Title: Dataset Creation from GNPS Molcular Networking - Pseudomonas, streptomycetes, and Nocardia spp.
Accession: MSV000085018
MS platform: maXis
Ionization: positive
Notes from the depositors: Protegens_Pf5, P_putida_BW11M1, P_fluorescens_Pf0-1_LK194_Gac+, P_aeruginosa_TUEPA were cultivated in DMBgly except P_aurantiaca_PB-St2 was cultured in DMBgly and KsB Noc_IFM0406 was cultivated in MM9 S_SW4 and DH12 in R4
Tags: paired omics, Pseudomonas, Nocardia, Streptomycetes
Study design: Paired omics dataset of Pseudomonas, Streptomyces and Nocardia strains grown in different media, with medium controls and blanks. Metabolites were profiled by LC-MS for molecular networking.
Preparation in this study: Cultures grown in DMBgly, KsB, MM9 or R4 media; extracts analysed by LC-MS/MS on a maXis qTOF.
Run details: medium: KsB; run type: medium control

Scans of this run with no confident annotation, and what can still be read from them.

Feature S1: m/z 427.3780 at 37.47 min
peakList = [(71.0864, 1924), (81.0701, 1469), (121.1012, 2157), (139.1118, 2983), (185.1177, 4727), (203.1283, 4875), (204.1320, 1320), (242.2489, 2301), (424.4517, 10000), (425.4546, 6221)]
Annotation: Best ion formula, uncertain: C26H51O4+. Some main peaks are unassigned, so the spectrum may be mixed.

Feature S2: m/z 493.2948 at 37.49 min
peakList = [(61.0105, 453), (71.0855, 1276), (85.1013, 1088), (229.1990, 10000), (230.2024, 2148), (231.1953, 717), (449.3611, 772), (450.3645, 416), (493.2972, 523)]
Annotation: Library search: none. Formula: undetermined. Fragments with one fitting formula: 85.1013 C6H13+, 71.0855 C5H11+.

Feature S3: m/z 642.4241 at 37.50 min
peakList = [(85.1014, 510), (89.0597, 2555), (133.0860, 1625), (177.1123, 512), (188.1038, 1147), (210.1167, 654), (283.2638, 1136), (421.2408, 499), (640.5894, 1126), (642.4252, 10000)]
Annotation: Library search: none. Formula: undetermined. Fragments with one fitting formula: 89.0597 C4H9O2+, 85.1014 C6H13+. Possible markers: 89.0597 (polyethylene glycol unit).

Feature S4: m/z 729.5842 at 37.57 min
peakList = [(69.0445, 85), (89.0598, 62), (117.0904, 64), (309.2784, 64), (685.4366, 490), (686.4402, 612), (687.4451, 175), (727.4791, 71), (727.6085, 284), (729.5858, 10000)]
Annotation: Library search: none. Formula: undetermined. Fragments with one fitting formula: 89.0598 C4H9O2+, 69.0445 C3H5N2+.

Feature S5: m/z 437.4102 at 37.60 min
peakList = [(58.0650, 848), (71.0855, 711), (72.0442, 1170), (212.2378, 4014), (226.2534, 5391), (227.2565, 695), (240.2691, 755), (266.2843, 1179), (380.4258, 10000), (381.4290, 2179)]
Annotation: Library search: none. Formula: undetermined. Fragments with one fitting formula: 72.0442 C3H6NO+, 71.0855 C5H11+, 58.0650 C3H8N+.

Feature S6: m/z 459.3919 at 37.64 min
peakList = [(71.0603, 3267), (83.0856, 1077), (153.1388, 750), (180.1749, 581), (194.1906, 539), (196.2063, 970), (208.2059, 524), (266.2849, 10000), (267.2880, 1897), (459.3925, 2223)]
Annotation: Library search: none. Formula: undetermined. Fragments with one fitting formula: 153.1388 C9H17N2+, 83.0856 C6H11+, 71.0603 C3H7N2+.

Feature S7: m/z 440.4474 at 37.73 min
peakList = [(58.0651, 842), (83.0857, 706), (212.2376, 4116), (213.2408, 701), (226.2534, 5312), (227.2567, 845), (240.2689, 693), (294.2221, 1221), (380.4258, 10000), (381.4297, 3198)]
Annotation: C28H58NO2+; most likely C28H57NO2 as [M+H]+. No structure assigned.
Assigned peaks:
  380.4258 C26H54N+ (loss of C2H4O2)
  240.2689 C16H34N+
  226.2534 C15H32N+
  212.2376 C14H30N+
  83.0857 C6H11+
  58.0651 C3H8N+

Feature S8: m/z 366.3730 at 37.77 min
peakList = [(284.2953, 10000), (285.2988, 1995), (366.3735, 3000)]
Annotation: Tentatively N-cyclohexyloctadecanamide, CCCCCCCCCCCCCCCCCC(=O)NC1CCCCC1 or a related isomer (C24H47NO, [M+H]+).
Possible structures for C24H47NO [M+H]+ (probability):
  N-cyclohexyloctadecanamide, CCCCCCCCCCCCCCCCCC(=O)NC1CCCCC1, p=0.66
  not listed, p=0.34
Assigned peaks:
  366.3735 precursor
  284.2953 C18H38NO+ (loss of C6H10)

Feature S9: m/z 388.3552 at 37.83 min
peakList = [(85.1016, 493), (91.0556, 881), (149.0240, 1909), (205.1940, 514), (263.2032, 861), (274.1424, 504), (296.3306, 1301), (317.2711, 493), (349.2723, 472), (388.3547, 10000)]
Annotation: Ion formula C24H47NNaO+; adduct and structure open. This ion alone may not settle the call.

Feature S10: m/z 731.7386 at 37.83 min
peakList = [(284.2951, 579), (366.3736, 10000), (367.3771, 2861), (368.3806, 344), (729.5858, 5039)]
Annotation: Best ion formula, uncertain: C48H95N2O2+.
Assigned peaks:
  366.3736 C24H48NO+
  284.2951 C18H38NO+

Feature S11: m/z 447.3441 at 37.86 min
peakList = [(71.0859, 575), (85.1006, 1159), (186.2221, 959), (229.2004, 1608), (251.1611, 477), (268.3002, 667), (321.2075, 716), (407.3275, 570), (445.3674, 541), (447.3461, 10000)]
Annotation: Best ion formula, uncertain: C26H48NaO4+.

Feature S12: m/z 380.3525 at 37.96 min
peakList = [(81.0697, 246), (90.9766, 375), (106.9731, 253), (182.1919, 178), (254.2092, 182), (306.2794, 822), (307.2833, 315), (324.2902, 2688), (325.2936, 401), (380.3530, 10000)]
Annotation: C24H46NO2+; most likely C24H45NO2 as [M+H]+. No structure assigned.
Assigned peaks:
  380.3530 precursor
  324.2902 C20H38NO2+ (loss of C4H8)
  306.2794 C20H36NO+ (loss of C4H10O)
  81.0697 C6H9+

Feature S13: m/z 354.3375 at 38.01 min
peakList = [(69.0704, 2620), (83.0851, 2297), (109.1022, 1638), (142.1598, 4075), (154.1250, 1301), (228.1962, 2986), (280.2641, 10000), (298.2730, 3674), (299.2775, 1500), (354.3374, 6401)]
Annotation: Best ion formula, uncertain: C22H44NO2+.
Assigned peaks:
  354.3374 precursor
  280.2641 C18H34NO+ (loss of C4H10O)
  228.1962 C13H26NO2+
  142.1598 C9H20N+
  109.1022 C8H13+
  83.0851 C6H11+
  69.0704 C5H9+

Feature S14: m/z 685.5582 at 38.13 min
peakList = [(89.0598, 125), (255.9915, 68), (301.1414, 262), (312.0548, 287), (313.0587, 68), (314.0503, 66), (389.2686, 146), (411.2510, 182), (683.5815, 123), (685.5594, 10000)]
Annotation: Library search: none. Formula: undetermined. Fragments with one fitting formula: 89.0598 C4H9O2+. Possible markers: 89.0598 (polyethylene glycol unit).

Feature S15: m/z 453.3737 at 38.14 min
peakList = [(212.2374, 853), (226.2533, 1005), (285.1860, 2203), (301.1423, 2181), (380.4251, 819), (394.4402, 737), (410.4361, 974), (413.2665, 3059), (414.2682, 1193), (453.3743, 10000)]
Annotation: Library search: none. Formula: undetermined.

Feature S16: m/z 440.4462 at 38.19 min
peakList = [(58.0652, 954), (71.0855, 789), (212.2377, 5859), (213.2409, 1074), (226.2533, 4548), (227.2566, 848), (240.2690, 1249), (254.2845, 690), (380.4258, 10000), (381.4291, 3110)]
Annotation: C28H58NO2+; most likely C28H57NO2 as [M+H]+. No structure assigned.
Assigned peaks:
  380.4258 C26H54N+ (loss of C2H4O2)
  254.2845 C17H36N+
  240.2690 C16H34N+
  226.2533 C15H32N+
  212.2377 C14H30N+
  71.0855 C5H11+
  58.0652 C3H8N+

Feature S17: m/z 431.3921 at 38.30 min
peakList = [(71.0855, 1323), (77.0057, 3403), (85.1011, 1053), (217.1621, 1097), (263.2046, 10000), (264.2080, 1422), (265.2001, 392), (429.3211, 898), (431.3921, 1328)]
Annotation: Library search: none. Formula: undetermined. Fragments with one fitting formula: 85.1011 C6H13+, 71.0855 C5H11+.

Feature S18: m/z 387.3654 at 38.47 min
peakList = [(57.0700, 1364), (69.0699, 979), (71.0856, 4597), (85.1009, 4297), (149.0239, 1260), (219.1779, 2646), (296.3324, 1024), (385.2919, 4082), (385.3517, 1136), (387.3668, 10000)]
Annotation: C24H51OS+; most likely C24H50OS as [M+H]+. No structure assigned.
Possible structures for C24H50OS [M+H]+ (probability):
  1-dodecylsulfinyldodecane, CCCCCCCCCCCCS(=O)CCCCCCCCCCCC, p=0.29
  5-dodecan-5-ylsulfinyldodecane, CCCCCCCC(CCCC)S(=O)C(CCCC)CCCCCCC, p=0.06
  not listed, p=0.65
Assigned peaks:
  387.3668 precursor
  219.1779 C12H27OS+
  85.1009 C6H13+
  71.0856 C5H11+
  69.0699 C5H9+
  57.0700 C4H9+

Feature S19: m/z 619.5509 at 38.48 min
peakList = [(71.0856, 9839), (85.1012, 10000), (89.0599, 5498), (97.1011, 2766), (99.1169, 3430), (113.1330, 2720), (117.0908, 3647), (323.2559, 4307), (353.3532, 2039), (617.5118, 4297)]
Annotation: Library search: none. Formula: undetermined. Fragments with one fitting formula: 113.1330 C8H17+, 99.1169 C7H15+, 97.1011 C7H13+, 89.0599 C4H9O2+, 85.1012 C6H13+, 71.0856 C5H11+. Possible markers: 89.0599 (polyethylene glycol unit).

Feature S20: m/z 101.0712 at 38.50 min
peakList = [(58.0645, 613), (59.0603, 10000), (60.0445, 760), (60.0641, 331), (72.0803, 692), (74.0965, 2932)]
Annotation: C4H9N2O+; most likely C4H8N2O as [M+H]+. No structure assigned. Class: Carboxylic acids and derivatives. This scan alone may not settle the call.
Possible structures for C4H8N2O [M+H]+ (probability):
  N-(1-aminoethylidene)acetamide, CC(=O)N=C(C)N, p=0.18
  N-(methyliminomethyl)acetamide, CN=CNC(C)=O, p=0.04
  not listed, p=0.78
Assigned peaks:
  60.0445 C2H6NO+ (loss of C2H3N)
  59.0603 C2H7N2+ (loss of C2H2O)
  58.0645 C3H8N+ (loss of HNCO)

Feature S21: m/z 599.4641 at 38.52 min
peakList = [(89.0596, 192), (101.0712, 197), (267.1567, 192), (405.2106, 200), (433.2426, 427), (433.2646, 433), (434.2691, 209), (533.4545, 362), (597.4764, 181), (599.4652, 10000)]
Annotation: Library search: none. Formula: undetermined. Fragments with one fitting formula: 101.0712 C4H9N2O+, 89.0596 C4H9O2+. Possible markers: 89.0596 (polyethylene glycol unit).

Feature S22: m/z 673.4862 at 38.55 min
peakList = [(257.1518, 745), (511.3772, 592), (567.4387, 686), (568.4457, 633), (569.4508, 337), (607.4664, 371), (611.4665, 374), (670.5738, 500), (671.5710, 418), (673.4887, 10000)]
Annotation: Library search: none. Formula: undetermined.

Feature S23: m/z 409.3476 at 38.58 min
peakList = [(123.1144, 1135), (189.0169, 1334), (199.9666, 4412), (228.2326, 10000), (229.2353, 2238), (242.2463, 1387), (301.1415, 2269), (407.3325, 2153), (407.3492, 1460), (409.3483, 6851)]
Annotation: Best ion formula, uncertain: C24H50NaOS+. This ion alone may not settle the call. Some main peaks are unassigned, so the spectrum may be mixed.

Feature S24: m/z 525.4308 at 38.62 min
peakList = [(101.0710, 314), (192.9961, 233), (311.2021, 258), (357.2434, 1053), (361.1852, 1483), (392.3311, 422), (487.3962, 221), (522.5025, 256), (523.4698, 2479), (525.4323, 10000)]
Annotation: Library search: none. Formula: undetermined. Fragments with one fitting formula: 101.0710 C4H9N2O+.

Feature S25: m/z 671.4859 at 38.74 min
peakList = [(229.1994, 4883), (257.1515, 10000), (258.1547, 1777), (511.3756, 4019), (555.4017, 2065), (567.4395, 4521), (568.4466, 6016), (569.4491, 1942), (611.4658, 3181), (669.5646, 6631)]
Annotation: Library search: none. Formula: undetermined. Mass differences fit C2H4O2 to 611.4658.

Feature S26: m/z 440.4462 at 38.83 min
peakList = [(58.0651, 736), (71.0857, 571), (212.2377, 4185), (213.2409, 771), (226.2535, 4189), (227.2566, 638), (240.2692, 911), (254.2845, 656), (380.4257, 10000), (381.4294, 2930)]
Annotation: C28H58NO2+; most likely C28H57NO2 as [M+H]+. No structure assigned.
Assigned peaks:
  380.4257 C26H54N+ (loss of C2H4O2)
  254.2845 C17H36N+
  240.2692 C16H34N+
  226.2535 C15H32N+
  212.2377 C14H30N+
  71.0857 C5H11+
  58.0651 C3H8N+

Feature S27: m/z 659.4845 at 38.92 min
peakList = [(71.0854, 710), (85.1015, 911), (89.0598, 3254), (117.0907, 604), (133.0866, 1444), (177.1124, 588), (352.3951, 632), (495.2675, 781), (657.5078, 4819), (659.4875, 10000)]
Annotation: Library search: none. Formula: undetermined. Fragments with one fitting formula: 133.0866 C6H13O3+, 89.0598 C4H9O2+, 85.1015 C6H13+, 71.0854 C5H11+. Possible markers: 133.0866 (polyethylene glycol unit), 89.0598 (polyethylene glycol unit).

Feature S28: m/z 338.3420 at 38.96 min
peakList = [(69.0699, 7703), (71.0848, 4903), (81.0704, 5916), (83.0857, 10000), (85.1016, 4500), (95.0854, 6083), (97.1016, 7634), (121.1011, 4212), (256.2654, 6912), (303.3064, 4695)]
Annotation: C22H44NO+; most likely C22H43NO as [M+H]+. No structure assigned.
Assigned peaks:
  303.3064 C22H39+ (loss of H2O + NH3)
  121.1011 C9H13+
  97.1016 C7H13+
  95.0854 C7H11+
  85.1016 C6H13+
  83.0857 C6H11+
  81.0704 C6H9+
  71.0848 C5H11+
  69.0699 C5H9+

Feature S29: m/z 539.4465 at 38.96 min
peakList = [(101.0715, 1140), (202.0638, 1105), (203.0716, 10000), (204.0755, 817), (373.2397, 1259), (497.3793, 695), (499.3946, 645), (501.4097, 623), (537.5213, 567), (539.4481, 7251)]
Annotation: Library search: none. Candidate ion formulas, none certain: C36H59O3+, score 0.27. Fragments with one fitting formula: 101.0715 C4H9N2O+.

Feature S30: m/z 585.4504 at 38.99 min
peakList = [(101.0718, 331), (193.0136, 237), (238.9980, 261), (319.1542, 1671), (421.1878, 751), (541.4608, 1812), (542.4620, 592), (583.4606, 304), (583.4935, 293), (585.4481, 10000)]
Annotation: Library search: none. Formula: undetermined. Mass differences fit CO2 to 541.4608. Fragments with one fitting formula: 101.0718 C4H9N2O+.

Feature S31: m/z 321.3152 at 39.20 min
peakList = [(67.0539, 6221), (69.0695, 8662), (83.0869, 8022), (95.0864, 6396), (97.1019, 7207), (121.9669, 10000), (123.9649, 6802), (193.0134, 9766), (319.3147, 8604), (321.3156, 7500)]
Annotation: Best ion formula, uncertain: C22H41O+. Some main peaks are unassigned, so the spectrum may be mixed.

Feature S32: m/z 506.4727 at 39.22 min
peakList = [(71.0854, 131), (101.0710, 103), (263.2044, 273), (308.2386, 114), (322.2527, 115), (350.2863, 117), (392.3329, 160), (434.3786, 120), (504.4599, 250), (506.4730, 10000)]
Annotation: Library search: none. Formula: undetermined. Fragments with one fitting formula: 101.0710 C4H9N2O+, 71.0854 C5H11+.

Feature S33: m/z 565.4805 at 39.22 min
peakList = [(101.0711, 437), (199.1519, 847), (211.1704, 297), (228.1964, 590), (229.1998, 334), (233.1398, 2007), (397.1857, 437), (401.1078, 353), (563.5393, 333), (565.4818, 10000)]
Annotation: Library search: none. Formula: undetermined. Fragments with one fitting formula: 101.0711 C4H9N2O+.

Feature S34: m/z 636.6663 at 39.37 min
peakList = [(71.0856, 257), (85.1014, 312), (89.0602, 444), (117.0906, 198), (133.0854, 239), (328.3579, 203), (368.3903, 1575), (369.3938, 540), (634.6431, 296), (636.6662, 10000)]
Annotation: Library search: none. Formula: undetermined. Fragments with one fitting formula: 89.0602 C4H9O2+, 85.1014 C6H13+, 71.0856 C5H11+. Possible markers: 89.0602 (polyethylene glycol unit).
